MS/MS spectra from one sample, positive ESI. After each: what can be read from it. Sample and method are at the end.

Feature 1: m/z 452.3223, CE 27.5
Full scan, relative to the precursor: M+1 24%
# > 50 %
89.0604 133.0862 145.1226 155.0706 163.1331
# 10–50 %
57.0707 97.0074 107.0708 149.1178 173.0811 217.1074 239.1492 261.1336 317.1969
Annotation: [M+NH4]+ of C22H42O8, probably Bis[2-(2-butoxyethoxy)ethyl] hexandioate, CCCCOCCOCCOC(=O)CCCCC(=O)OCCOCCOCCCC. (p = 0.72). tR 14.2 min.
Peak formulas, by exact mass: m/z 239.1492 C10H23O6+; m/z 217.1074 C10H17O5+; m/z 173.0811 C8H13O4+; m/z 163.1331 C8H19O3+ (piece *OCCOCCOCCCC); m/z 155.0706 C8H11O3+; m/z 149.1178 C7H17O3+; m/z 145.1226 C8H17O2+ (piece *CCOCCOCCCC); m/z 133.0862 C6H13O3+; m/z 107.0708 C4H11O3+; m/z 89.0604 C4H9O2+; m/z 57.0707 C4H9+ (piece *CCCC)
Structure candidates for C22H42O8 [M+NH4]+, most likely first: Bis[2-(2-butoxyethoxy)ethyl] hexandioate, CCCCOCCOCCOC(=O)CCCCC(=O)OCCOCCOCCCC 0.72; none of these 0.28

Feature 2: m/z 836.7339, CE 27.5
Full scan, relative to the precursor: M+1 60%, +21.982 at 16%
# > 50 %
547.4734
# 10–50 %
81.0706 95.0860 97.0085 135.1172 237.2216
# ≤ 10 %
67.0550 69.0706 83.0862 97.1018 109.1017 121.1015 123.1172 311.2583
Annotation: Likely formula C51H94O7 ([M+NH4]+, ion C51H98NO7+). (p = 0.79). tR 14.0 min.
Peak formulas, by exact mass: m/z 547.4734 C35H63O4+; m/z 237.2216 C16H29O+; m/z 135.1172 C10H15+; m/z 123.1172 C9H15+; m/z 121.1015 C9H13+; m/z 109.1017 C8H13+; m/z 97.1018 C7H13+; m/z 95.0860 C7H11+; m/z 83.0862 C6H11+; m/z 81.0706 C6H9+; m/z 69.0706 C5H9+; m/z 67.0550 C5H7+

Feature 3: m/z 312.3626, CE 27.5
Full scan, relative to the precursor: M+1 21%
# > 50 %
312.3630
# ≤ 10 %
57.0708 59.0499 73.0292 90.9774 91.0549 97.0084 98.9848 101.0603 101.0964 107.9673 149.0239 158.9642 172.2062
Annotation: Tentative composition C21H46N+. The call may need more than this one scan. tR 14.1 min.

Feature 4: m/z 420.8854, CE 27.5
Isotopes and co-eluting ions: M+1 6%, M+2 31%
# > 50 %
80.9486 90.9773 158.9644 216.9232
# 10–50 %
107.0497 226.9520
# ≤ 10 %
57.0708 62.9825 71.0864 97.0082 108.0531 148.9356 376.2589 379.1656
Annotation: Likely inorganic or metal-containing ion. (p = 0.80). tR 14.1 min.

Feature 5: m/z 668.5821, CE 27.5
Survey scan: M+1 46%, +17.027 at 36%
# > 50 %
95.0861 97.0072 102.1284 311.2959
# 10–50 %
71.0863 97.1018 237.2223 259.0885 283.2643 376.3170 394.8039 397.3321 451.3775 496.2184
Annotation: Tentative composition C40H78NO6+. A better scan would help confirm this. tR 14.1 min.

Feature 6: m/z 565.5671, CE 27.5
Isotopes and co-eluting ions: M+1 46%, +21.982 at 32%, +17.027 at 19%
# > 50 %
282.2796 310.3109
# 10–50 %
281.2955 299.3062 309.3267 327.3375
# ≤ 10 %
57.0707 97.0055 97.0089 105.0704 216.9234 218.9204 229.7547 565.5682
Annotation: [M+H]+ of C36H72N2O2; probably N-[2-(hexadecanoylamino)ethyl]octadecanamide, CCCCCCCCCCCCCCCCCC(=O)NCCNC(=O)CCCCCCCCCCCCCCC or a near isomer. Likely class: Fatty Acyls. (p = 0.73). tR 14.1 min.
Peak formulas, by exact mass: m/z 565.5682 precursor; m/z 327.3375 C20H43N2O+; m/z 310.3109 C20H40NO+; m/z 299.3062 C18H39N2O+; m/z 282.2796 C18H36NO+; m/z 281.2955 C18H37N2+
Structure candidates for C36H72N2O2 [M+H]+, most likely first: N-[2-(hexadecanoylamino)ethyl]octadecanamide, CCCCCCCCCCCCCCCCCC(=O)NCCNC(=O)CCCCCCCCCCCCCCC 0.73; none of these 0.27

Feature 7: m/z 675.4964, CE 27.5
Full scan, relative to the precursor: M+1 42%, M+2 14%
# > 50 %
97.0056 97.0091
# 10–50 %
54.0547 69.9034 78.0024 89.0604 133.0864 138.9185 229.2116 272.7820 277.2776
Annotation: The ion is C39H72KO6+. This ion alone may not settle the call. Some main peaks are unassigned, so the spectrum may be mixed. tR 14.2 min.

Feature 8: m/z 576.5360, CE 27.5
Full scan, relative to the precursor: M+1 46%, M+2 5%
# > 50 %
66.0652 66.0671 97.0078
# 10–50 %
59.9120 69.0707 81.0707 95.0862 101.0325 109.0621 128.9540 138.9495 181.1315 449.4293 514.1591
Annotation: By mass alone: 95.0862 C7H11+, 81.0707 C6H9+, 69.0707 C5H9+. No confident formula. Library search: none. tR 14.0 min.

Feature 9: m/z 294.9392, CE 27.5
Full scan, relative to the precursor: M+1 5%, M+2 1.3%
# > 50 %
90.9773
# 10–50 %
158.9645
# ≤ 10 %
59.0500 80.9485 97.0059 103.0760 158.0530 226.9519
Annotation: Likely inorganic or metal-containing ion. (p = 0.80). tR 14.1 min.

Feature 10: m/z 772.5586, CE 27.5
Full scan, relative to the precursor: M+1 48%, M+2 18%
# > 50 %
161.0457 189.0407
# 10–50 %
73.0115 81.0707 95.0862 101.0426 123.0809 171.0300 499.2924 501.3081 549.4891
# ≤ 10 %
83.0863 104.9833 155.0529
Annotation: By mass alone: 171.0300 C7H7O5+, 123.0809 C8H11O+, 95.0862 C7H11+, 83.0863 C6H11+, 81.0707 C6H9+. No confident formula. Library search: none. tR 14.1 min.

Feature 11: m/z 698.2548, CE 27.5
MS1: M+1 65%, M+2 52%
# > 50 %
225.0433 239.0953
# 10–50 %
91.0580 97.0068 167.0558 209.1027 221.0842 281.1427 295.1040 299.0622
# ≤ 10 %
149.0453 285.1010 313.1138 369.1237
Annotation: Likely siloxane background ion. (p = 0.95). tR 14.1 min.

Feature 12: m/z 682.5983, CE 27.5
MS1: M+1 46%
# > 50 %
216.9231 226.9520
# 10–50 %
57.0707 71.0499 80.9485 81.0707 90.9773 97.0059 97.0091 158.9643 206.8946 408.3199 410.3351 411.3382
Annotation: Likely inorganic or metal-containing ion. A better scan would help confirm this. (p = 0.78). tR 14.2 min.

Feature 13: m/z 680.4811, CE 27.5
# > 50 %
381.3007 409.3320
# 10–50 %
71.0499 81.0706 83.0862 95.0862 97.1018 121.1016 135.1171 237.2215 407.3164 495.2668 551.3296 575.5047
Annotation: The ion is C42H67NO4P+. This ion alone may not settle the call. (p = 0.93) The spectrum may be mixed. tR 14.1 min.
Peak formulas, by exact mass: m/z 551.3296 C34H48O4P+ (loss of C8H19N); m/z 495.2668 C30H40O4P+ (loss of C12H27N); m/z 237.2215 C16H29O+; m/z 135.1171 C10H15+; m/z 121.1016 C9H13+; m/z 97.1018 C7H13+; m/z 95.0862 C7H11+; m/z 83.0862 C6H11+; m/z 81.0706 C6H9+; m/z 71.0499 C4H7O+

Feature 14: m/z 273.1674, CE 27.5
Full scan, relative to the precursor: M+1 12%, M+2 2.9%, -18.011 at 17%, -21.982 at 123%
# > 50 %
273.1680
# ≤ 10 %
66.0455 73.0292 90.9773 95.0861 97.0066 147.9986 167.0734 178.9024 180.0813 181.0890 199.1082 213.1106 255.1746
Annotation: The ion is C12H26NaO5+. This ion alone may not settle the call. tR 14.1 min.

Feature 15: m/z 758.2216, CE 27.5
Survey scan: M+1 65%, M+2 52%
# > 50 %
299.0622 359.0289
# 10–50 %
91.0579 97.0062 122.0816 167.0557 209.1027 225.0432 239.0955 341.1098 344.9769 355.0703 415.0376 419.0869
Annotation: Likely siloxane background ion. (p = 0.95). tR 14.0 min.

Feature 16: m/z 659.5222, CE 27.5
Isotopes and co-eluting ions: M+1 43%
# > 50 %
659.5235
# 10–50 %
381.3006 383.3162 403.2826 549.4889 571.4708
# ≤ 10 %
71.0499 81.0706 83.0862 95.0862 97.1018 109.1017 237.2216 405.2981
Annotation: Tentative composition C39H72NaO6+. tR 14.1 min.
Peak formulas, by exact mass: m/z 659.5235 precursor; m/z 571.4708 C35H64NaO4+ (loss of C4H8O2); m/z 405.2981 C23H42NaO4+; m/z 403.2826 C23H40NaO4+; m/z 237.2216 C16H29O+; m/z 109.1017 C8H13+; m/z 97.1018 C7H13+; m/z 95.0862 C7H11+; m/z 83.0862 C6H11+; m/z 81.0706 C6H9+; m/z 71.0499 C4H7O+

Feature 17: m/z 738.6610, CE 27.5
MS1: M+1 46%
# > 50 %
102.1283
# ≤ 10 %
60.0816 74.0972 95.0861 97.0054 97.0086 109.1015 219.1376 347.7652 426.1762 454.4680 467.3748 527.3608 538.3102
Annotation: By mass alone: 102.1283 C6H16N+. Candidate ion formulas, none certain: C45H88NO6+ 0.75. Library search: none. tR 14.1 min.

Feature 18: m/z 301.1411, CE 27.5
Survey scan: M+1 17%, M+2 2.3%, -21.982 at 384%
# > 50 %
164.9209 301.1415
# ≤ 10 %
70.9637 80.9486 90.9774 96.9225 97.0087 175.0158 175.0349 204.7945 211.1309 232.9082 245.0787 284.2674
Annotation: The ion is C16H22NaO4+. This ion alone may not settle the call. tR 14.2 min.

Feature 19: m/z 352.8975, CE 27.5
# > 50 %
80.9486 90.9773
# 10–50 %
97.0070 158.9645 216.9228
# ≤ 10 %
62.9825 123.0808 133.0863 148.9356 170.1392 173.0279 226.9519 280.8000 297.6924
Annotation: Likely inorganic or metal-containing ion. (p = 0.80). tR 14.0 min.

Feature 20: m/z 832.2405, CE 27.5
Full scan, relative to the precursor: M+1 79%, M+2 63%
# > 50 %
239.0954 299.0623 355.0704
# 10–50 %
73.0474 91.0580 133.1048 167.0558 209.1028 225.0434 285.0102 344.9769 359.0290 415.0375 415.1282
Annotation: Likely siloxane background ion. (p = 0.95). tR 14.1 min.

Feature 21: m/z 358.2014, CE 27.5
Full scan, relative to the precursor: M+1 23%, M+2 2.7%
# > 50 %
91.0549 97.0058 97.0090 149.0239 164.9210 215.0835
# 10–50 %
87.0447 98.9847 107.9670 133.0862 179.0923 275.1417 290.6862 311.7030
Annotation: Tentative composition C21H28NO4+. A better scan would help confirm this. Some main peaks are unassigned, so the spectrum may be mixed. tR 14.1 min.

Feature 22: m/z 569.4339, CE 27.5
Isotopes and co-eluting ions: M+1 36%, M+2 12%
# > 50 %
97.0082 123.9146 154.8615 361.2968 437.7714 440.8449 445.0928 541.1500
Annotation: The ion is C35H62KO3+. This ion alone may not settle the call. Some main peaks are unassigned, so the spectrum may be mixed. tR 14.1 min.

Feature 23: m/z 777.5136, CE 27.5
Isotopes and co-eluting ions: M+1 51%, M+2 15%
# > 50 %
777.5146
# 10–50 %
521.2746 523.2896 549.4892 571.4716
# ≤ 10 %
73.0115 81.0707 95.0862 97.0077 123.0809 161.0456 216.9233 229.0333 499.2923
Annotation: By mass alone: 161.0456 C6H9O5+, 123.0809 C8H11O+, 95.0862 C7H11+, 81.0707 C6H9+. No confident formula. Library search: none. tR 14.1 min.

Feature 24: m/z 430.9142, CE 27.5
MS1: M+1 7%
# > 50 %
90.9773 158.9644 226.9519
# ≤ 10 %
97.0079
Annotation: Probably not a sample metabolite as such: salt cluster ion, C6H6O12Na7+. (p = 0.84). tR 14.1 min.

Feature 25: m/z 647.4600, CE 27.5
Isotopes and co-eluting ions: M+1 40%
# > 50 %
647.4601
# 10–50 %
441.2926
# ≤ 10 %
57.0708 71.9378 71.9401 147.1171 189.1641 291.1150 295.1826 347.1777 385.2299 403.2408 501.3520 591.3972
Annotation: [M+H]+ of C42H63O3P; best candidate, uncertain: Irgafos 168, CC(C)(C)c1ccc(OP(Oc2ccc(C(C)(C)C)cc2C(C)(C)C)Oc2ccc(C(C)(C)C)cc2C(C)(C)C)c(C(C)(C)C)c1. (p = 0.61). tR 14.1 min.
Peak formulas, by exact mass: m/z 647.4601 precursor; m/z 591.3972 C38H56O3P+ (loss of C4H8); m/z 501.3520 C31H50O3P+ (loss of C11H14); m/z 403.2408 C24H36O3P+; m/z 347.1777 C20H28O3P+; m/z 291.1150 C16H20O3P+; m/z 189.1641 C14H21+; m/z 147.1171 C11H15+; m/z 57.0708 C4H9+
Structure candidates for C42H63O3P [M+H]+, most likely first: Irgafos 168, CC(C)(C)c1ccc(OP(Oc2ccc(C(C)(C)C)cc2C(C)(C)C)Oc2ccc(C(C)(C)C)cc2C(C)(C)C)c(C(C)(C)C)c1 0.61; tris(3,5-ditert-butylphenyl) phosphite, CC(C)(C)c1cc(OP(Oc2cc(C(C)(C)C)cc(C(C)(C)C)c2)Oc2cc(C(C)(C)C)cc(C(C)(C)C)c2)cc(C(C)(C)C)c1 0.07; none of these 0.32

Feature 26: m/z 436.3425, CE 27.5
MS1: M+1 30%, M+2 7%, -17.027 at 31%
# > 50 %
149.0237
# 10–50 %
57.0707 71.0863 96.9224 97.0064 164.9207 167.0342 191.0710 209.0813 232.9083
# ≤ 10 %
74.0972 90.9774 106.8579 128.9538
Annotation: [M+NH4]+ of C26H42O4; a weak lead is Diisononyl phthalate, CC(C)CCCCCCOC(=O)c1ccccc1C(=O)OCCCCCCC(C)C or something close to it. Likely class: Benzene and substituted derivatives. (p = 0.67). tR 14.0 min.
Peak formulas, by exact mass: m/z 209.0813 C11H13O4+; m/z 191.0710 C11H11O3+; m/z 167.0342 C8H7O4+; m/z 149.0237 C8H5O3+; m/z 71.0863 C5H11+; m/z 57.0707 C4H9+
Structure candidates for C26H42O4 [M+NH4]+, most likely first: Diisononyl phthalate, CC(C)CCCCCCOC(=O)c1ccccc1C(=O)OCCCCCCC(C)C 0.26; 3-O-pentadecyl 1-O-propyl benzene-1,3-dicarboxylate, CCCCCCCCCCCCCCCOC(=O)c1cccc(C(=O)OCCC)c1 0.03; Dinonyl phthalate, CCCCCCCCCOC(=O)c1ccccc1C(=O)OCCCCCCCCC 0.03; Octyl decyl phthalate, CCCCCCCCCCOC(=O)c1ccccc1C(=O)OCCCCCCCC 0.03; none of these 0.65

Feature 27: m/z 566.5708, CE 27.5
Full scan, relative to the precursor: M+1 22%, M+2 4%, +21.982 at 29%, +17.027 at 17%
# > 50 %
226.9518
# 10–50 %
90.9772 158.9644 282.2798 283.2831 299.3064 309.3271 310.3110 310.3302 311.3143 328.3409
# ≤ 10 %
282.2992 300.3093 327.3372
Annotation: The ion is C36H73N2O2+. The selected precursor is its M+1 isotope peak. tR 14.1 min.

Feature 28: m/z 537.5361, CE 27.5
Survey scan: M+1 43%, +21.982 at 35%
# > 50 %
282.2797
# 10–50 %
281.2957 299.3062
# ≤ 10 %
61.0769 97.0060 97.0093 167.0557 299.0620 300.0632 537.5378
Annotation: [M+H]+ of C34H68N2O2; probably N-[2-(hexadecanoylamino)ethyl]hexadecanamide, CCCCCCCCCCCCCCCC(=O)NCCNC(=O)CCCCCCCCCCCCCCC or a near isomer. (p = 0.73). tR 14.1 min.
Peak formulas, by exact mass: m/z 537.5378 precursor; m/z 299.3062 C18H39N2O+; m/z 282.2797 C18H36NO+; m/z 281.2957 C18H37N2+
Structure candidates for C34H68N2O2 [M+H]+, most likely first: N-[2-(hexadecanoylamino)ethyl]hexadecanamide, CCCCCCCCCCCCCCCC(=O)NCCNC(=O)CCCCCCCCCCCCCCC 0.73; 2-hexyl-N-[2-(2-hexyldecanoylamino)ethyl]decanamide, CCCCCCCCC(CCCCCC)C(=O)NCCNC(=O)C(CCCCCC)CCCCCCCC 0.04; none of these 0.23

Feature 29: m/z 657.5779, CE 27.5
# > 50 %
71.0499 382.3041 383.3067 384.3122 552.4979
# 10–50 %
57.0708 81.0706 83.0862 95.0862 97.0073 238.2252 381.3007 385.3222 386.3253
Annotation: By mass alone: 95.0862 C7H11+, 83.0862 C6H11+, 81.0706 C6H9+, 71.0499 C4H7O+. No confident formula. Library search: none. tR 14.1 min.

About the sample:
Sample origin: Homo sapiens
Mass spectrometer: Thermo Q Exactive Orbitrap
Preparation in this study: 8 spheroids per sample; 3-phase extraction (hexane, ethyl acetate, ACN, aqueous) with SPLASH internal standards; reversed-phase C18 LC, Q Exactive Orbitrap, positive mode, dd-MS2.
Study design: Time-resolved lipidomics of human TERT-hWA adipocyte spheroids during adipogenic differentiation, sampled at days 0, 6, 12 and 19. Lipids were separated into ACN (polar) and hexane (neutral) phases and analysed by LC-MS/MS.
Treatment: adipogenic differentiation cocktail
Material: Adipocyte spheroids
Method: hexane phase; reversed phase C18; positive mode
Strain: TERT-hWA
Extract: hexane phase
Time: day 12
Data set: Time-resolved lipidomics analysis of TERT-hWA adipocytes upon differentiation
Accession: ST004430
